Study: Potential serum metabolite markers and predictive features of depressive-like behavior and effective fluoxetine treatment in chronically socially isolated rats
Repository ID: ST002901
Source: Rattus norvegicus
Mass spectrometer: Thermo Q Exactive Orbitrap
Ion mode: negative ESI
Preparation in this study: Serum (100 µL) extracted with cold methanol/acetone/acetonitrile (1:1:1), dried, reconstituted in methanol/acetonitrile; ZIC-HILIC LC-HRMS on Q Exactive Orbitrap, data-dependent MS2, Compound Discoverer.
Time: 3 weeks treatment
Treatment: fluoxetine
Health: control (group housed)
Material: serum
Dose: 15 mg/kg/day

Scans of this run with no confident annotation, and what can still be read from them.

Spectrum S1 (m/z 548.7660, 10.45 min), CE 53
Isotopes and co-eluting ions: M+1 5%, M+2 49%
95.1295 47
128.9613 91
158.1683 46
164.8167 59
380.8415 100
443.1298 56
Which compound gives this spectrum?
Likely inorganic or metal-containing ion. A better scan would help confirm this. (p = 0.78)

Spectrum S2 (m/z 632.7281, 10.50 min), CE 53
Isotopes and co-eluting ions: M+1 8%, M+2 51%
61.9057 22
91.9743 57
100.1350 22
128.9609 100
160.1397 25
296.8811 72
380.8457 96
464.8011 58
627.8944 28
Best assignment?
Likely inorganic or metal-containing ion. (p = 0.80)

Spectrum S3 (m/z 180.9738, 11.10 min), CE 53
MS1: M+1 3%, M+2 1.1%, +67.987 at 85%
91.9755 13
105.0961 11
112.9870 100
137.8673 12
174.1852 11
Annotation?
Likely inorganic or metal-containing ion. (p = 0.65)

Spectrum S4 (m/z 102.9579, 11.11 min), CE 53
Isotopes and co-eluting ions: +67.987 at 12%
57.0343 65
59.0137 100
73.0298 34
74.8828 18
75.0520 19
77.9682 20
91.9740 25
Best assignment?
Unknown.

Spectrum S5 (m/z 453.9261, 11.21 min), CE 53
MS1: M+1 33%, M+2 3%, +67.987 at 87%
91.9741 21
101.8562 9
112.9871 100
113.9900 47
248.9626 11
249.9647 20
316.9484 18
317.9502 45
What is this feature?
Likely inorganic or metal-containing ion. (p = 0.80)

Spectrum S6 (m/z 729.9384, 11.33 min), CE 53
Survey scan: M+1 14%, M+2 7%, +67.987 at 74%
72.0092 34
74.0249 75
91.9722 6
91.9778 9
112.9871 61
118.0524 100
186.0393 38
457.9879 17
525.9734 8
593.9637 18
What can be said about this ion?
Unassigned.

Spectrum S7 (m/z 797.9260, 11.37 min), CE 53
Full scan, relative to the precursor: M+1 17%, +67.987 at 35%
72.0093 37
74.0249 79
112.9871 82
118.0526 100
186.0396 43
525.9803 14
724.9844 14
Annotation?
No confident match or formula.

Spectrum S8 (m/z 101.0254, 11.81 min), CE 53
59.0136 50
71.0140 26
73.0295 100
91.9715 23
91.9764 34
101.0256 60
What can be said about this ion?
Not annotated.
